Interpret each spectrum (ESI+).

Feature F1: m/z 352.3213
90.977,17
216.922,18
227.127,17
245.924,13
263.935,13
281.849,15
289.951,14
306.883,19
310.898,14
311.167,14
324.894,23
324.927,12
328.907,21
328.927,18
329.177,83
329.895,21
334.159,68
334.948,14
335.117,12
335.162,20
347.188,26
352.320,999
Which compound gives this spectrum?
Best ion formula, uncertain: C22H42NO2+. A better scan would help confirm this. Collision energy 10.

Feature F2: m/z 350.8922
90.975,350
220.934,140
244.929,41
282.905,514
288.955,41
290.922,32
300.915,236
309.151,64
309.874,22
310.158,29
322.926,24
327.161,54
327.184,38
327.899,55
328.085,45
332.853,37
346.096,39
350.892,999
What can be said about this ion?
Likely inorganic or metal-containing ion. Collision energy 10.

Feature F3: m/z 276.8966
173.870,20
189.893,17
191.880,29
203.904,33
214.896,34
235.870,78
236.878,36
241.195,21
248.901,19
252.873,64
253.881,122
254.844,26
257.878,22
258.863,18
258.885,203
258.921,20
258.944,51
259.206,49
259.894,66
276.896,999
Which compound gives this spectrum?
Likely inorganic or metal-containing ion. Collision energy 10.

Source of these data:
Source given for the study: Homo sapiens
Dataset: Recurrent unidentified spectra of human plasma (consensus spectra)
